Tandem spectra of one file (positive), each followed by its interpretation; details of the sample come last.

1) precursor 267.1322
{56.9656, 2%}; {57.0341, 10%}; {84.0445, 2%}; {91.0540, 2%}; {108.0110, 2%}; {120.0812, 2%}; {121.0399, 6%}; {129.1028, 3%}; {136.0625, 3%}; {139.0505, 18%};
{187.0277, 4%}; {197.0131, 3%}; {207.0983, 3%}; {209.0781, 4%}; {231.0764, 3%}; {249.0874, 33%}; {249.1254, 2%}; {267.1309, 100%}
Tentative composition C11H20N2NaO4+. This ion alone may not settle the call. Elutes at 40 s.
Peak formulas, by exact mass: m/z 57.0341 C3H5O+; m/z 84.0445 C4H6NO+; m/z 91.0540 C7H7+; m/z 120.0812 C8H10N+; m/z 121.0399 C6H5N2O+; m/z 129.1028 C6H13N2O+; m/z 139.0505 C6H7N2O2+; m/z 209.0781 C9H14NaO4+; m/z 267.1309 C11H20N2NaO4+ (precursor)

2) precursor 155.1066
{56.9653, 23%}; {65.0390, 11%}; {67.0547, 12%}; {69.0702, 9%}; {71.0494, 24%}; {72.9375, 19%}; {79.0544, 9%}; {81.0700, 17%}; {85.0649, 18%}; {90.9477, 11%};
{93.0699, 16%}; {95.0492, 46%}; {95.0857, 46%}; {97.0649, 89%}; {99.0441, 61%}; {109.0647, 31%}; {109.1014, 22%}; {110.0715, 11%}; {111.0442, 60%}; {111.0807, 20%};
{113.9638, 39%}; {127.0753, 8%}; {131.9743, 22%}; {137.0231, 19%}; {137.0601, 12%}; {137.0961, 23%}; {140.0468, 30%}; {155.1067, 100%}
C9H15O2+; most likely C9H14O2 as [M+H]+. No structure assigned. Elutes at 45 s.
Peak formulas, by exact mass: m/z 65.0390 C5H5+; m/z 67.0547 C5H7+; m/z 69.0702 C5H9+; m/z 71.0494 C4H7O+; m/z 79.0544 C6H7+; m/z 81.0700 C6H9+; m/z 85.0649 C5H9O+; m/z 93.0699 C7H9+; m/z 95.0492 C6H7O+; m/z 95.0857 C7H11+; m/z 97.0649 C6H9O+; m/z 99.0441 C5H7O2+; m/z 109.0647 C7H9O+; m/z 109.1014 C8H13+; m/z 111.0442 C6H7O2+; m/z 111.0807 C7H11O+; m/z 127.0753 C7H11O2+; m/z 137.0961 C9H13O+; m/z 155.1067 C9H15O2+ (precursor)

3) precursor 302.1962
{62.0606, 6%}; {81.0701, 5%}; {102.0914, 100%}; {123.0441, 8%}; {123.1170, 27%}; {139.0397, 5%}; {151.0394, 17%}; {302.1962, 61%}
Likely CC1(C)CC(OC(=O)CCC(=O)O)CC(C)(C)N1CCO (C15H27NO5, [M+H]+). Elutes at 45 s.
Peak formulas, by exact mass: m/z 62.0606 C2H8NO+; m/z 81.0701 C6H9+; m/z 102.0914 C5H12NO+; m/z 123.0441 C7H7O2+; m/z 123.1170 C9H15+; m/z 139.0397 C7H7O3+; m/z 151.0394 C8H7O3+; m/z 302.1962 C15H28NO5+ (precursor)
Chance of each structure for C15H27NO5 [M+H]+: CC1(C)CC(OC(=O)CCC(=O)O)CC(C)(C)N1CCO: 71%; not listed: 29%

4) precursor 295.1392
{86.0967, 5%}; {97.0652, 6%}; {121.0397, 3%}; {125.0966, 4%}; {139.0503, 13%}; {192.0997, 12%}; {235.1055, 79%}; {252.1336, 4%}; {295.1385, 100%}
By mass alone: 139.0503 C6H7N2O2+, 97.0652 C6H9O+, 86.0967 C5H12N+. Elutes at 47 s.

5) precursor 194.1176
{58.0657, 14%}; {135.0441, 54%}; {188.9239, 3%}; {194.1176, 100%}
C11H16NO2+; most likely C11H16NO2 as [M]+. No structure assigned. Elutes at 52 s.
Peak formulas, by exact mass: m/z 58.0657 C3H8N+; m/z 135.0441 C8H7O2+; m/z 194.1176 C11H16NO2+ (precursor)
Chance of each structure for C11H16NO2 [M]+: (4-carboxyphenyl)methyl-trimethylazanium, C[N+](C)(C)Cc1ccc(C(=O)O)cc1: 51%; (3-carboxyphenyl)methyl-trimethylazanium, C[N+](C)(C)Cc1cccc(C(=O)O)c1: 6%; not listed: 43%

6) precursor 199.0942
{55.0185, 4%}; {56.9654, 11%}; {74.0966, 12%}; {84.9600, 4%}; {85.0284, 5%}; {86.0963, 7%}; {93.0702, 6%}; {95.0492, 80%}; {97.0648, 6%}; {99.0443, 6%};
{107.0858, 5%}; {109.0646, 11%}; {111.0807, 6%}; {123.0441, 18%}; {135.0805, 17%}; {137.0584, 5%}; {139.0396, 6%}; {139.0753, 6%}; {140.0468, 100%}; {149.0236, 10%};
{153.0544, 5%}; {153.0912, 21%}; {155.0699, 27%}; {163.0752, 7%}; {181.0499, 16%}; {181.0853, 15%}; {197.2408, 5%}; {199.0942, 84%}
Composition C8H16NaO4+; not identified further. This ion alone may not settle the call. Elutes at 54 s.

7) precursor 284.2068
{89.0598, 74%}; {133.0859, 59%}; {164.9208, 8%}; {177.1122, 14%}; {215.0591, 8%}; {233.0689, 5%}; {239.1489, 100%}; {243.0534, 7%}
[M+NH4]+ of C12H26O6; best candidate, uncertain: 3,6,9,12,15-Pentaoxaheptadecan-1-ol, CCOCCOCCOCCOCCOCCO. Likely class: Organooxygen compounds. Elutes at 54 s.
Peak formulas, by exact mass: m/z 89.0598 C4H9O2+; m/z 133.0859 C6H13O3+; m/z 239.1489 C10H23O6+
Chance of each structure for C12H26O6 [M+NH4]+: 3,6,9,12,15-Pentaoxaheptadecan-1-ol, CCOCCOCCOCCOCCOCCO: 54%; not listed: 46%

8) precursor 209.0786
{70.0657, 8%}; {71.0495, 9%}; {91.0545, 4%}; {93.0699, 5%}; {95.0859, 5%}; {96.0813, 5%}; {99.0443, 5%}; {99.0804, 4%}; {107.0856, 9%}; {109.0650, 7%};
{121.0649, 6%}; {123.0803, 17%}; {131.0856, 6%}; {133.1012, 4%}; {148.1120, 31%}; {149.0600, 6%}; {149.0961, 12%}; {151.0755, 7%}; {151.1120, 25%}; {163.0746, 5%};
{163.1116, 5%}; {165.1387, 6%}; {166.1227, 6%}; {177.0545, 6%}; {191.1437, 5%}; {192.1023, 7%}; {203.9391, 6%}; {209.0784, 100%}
By mass alone: 123.0803 C8H11O+, 109.0650 C7H9O+, 107.0856 C8H11+, 99.0804 C6H11O+, 99.0443 C5H7O2+, 95.0859 C7H11+, 93.0699 C7H9+, 71.0495 C4H7O+, 70.0657 C4H8N+. Possible markers: 70.0657 (proline immonium). Elutes at 55 s.

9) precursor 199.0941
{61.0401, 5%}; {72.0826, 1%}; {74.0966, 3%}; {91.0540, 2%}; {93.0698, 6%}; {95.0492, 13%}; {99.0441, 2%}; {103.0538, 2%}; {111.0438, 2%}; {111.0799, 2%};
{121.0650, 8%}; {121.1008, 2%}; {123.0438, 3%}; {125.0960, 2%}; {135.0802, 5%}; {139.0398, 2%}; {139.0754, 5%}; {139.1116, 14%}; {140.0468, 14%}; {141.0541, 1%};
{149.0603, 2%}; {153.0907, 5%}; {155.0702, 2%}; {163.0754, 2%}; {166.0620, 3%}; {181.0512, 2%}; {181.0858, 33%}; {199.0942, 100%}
Composition C8H16NaO4+; not identified further. This ion alone may not settle the call. Elutes at 69 s.

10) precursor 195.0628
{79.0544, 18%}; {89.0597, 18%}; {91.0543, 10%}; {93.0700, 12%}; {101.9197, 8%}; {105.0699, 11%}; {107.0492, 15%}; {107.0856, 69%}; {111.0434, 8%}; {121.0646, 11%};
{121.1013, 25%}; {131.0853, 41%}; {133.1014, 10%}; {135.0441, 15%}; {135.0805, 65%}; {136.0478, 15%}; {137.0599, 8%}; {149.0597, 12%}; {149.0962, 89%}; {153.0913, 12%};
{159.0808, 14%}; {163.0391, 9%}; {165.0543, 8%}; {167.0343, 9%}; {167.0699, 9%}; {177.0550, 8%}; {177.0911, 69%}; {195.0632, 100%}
Tentative composition C8H12NaO4+. Elutes at 69 s.

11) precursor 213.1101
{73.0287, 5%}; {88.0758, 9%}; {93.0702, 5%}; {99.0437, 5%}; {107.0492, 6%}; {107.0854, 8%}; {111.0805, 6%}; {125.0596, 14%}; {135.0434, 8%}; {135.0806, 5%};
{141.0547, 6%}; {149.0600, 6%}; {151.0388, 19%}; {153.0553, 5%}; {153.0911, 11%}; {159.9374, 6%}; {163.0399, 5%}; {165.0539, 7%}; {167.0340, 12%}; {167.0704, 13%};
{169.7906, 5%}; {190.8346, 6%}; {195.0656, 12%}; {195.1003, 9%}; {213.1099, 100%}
Tentative composition C9H18NaO4+. The call may need more than this one scan. Elutes at 72 s.

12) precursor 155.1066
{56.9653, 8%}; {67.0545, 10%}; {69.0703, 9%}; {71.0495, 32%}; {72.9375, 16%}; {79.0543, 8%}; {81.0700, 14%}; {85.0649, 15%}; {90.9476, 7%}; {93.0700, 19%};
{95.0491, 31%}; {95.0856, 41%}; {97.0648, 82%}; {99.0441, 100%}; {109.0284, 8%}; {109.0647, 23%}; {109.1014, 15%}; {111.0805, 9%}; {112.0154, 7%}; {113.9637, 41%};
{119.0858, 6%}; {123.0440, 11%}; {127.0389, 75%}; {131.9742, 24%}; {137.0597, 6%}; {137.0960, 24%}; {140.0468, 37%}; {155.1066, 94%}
C9H15O2+; most likely C9H14O2 as [M+H]+. No structure assigned. Elutes at 76 s.
Peak formulas, by exact mass: m/z 67.0545 C5H7+; m/z 69.0703 C5H9+; m/z 71.0495 C4H7O+; m/z 79.0543 C6H7+; m/z 81.0700 C6H9+; m/z 85.0649 C5H9O+; m/z 93.0700 C7H9+; m/z 95.0491 C6H7O+; m/z 95.0856 C7H11+; m/z 97.0648 C6H9O+; m/z 99.0441 C5H7O2+; m/z 109.0647 C7H9O+; m/z 109.1014 C8H13+; m/z 111.0805 C7H11O+; m/z 119.0858 C9H11+; m/z 137.0960 C9H13O+; m/z 155.1066 C9H15O2+ (precursor)

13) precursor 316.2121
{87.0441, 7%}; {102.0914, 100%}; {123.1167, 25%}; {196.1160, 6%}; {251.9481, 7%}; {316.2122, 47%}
Tentative composition C16H30NO5+. Elutes at 101 s.
Peak formulas, by exact mass: m/z 87.0441 C4H7O2+; m/z 102.0914 C5H12NO+; m/z 123.1167 C9H15+; m/z 316.2122 C16H30NO5+ (precursor)
Chance of each structure for C16H29NO5 [M+H]+: COC(=O)CCC(=O)OCCN1C(C)(C)CC(O)CC1(C)C: 24%; not listed: 76%

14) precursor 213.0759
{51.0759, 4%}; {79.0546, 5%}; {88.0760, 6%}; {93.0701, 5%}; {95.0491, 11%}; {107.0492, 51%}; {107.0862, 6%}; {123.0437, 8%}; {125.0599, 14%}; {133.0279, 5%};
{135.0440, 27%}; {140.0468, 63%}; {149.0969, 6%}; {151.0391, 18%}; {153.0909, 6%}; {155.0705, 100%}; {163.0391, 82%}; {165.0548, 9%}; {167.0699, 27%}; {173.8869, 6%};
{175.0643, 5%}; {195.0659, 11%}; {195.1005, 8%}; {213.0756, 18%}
Likely Danielone, COc1cc(C(=O)CO)cc(OC)c1O (C10H12O5, [M+H]+). Likely class: Organooxygen compounds. Elutes at 109 s.
Peak formulas, by exact mass: m/z 79.0546 C6H7+; m/z 93.0701 C7H9+; m/z 95.0491 C6H7O+; m/z 107.0492 C7H7O+; m/z 107.0862 C8H11+; m/z 123.0437 C7H7O2+; m/z 125.0599 C7H9O2+; m/z 133.0279 C8H5O2+; m/z 135.0440 C8H7O2+ methylenedioxybenzyl or methoxybenzoyl; m/z 140.0468 C7H8O3+•; m/z 151.0391 C8H7O3+; m/z 155.0705 C8H11O3+ from *c1cc(OC)c(O)c(OC)c1; m/z 163.0391 C9H7O3+; m/z 165.0548 C9H9O3+; m/z 167.0699 C9H11O3+; m/z 195.0659 C10H11O4+; m/z 213.0756 C10H13O5+ (precursor)
Chance of each structure for C10H12O5 [M+H]+: Danielone, COc1cc(C(=O)CO)cc(OC)c1O: 74%; not listed: 26%

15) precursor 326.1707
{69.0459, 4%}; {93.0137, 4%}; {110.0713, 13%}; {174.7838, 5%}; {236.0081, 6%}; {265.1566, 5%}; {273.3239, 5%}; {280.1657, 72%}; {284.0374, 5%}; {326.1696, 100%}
C15H24N3O5+; most likely C15H23N3O5 as [M+H]+. No structure assigned. Likely class: Carboxylic acids and derivatives. This scan alone may not settle the call. Elutes at 111 s.
Peak formulas, by exact mass: m/z 110.0713 C5H8N3+; m/z 280.1657 C14H22N3O3+; m/z 326.1696 C15H24N3O5+ (precursor)
Chance of each structure for C15H23N3O5 [M+H]+: O=C(O)CCCCCCCC(=O)NC(Cc1cnc[nH]1)C(=O)O (in silico): 14%; not listed: 86%

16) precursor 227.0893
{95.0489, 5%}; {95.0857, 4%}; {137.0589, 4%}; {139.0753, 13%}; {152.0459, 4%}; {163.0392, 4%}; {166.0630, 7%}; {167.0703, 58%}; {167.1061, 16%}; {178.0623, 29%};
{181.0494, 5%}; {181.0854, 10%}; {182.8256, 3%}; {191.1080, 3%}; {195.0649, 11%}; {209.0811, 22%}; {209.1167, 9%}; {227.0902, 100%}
By mass alone: 152.0459 C6H6N3O2+, 95.0857 C7H11+, 95.0489 C6H7O+. Elutes at 113 s.

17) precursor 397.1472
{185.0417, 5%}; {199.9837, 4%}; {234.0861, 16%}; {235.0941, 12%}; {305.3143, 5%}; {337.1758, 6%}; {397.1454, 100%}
[M+Na]+ of C17H26O9; a weak lead is Dihydrosyringin, COc1cc(CCCO)cc(OC)c1OC1OC(CO)C(O)C(O)C1O or something close to it. Likely class: Organooxygen compounds. Elutes at 114 s.
Peak formulas, by exact mass: m/z 185.0417 C6H10NaO5+; m/z 234.0861 C11H15NaO4+•; m/z 235.0941 C11H16NaO4+; m/z 397.1454 C17H26NaO9+ (precursor)
Chance of each structure for C17H26O9 [M+Na]+: Dihydrosyringin, COc1cc(CCCO)cc(OC)c1OC1OC(CO)C(O)C(O)C1O: 51%; not listed: 49%

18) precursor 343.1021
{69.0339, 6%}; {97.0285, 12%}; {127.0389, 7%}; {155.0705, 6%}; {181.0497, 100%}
[M+H-H2O]+ of C15H20O10; a weak lead is COc1cc(C(=O)OCC2OC(O)C(O)C(O)C2O)cc(OC)c1O or something close to it. Likely class: Tannins. Elutes at 120 s.
Peak formulas, by exact mass: m/z 69.0339 C4H5O+; m/z 97.0285 C5H5O2+; m/z 127.0389 C6H7O3+; m/z 155.0705 C8H11O3+; m/z 181.0497 C9H9O4+
Chance of each structure for C15H20O10 [M+H-H2O]+: COc1cc(C(=O)OCC2OC(O)C(O)C(O)C2O)cc(OC)c1O: 57%; Benzoic acid + 1O, 2MeO, O-Hex, COc1cc(C(=O)OC2OC(CO)C(O)C(O)C2O)cc(OC)c1O: 5%; not listed: 38%

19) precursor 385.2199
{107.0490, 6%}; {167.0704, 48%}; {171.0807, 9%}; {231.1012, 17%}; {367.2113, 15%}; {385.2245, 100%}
By mass alone: 167.0704 C9H11O3+, 107.0490 C7H7O+. Elutes at 120 s.

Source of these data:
Sample origin: Homo sapiens
MS platform: Q Exactive
Study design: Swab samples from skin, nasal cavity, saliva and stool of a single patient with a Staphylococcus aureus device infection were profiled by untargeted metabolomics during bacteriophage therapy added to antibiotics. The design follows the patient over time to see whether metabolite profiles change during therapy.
Treatment: bacteriophage therapy with antibiotics
Time: day 25
Method: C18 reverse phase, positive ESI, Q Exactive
Extract: ethanol-water (1:1)
Clinical group: Staphylococcus aureus device infection
Material: skin swab
Title: Bacteriophage
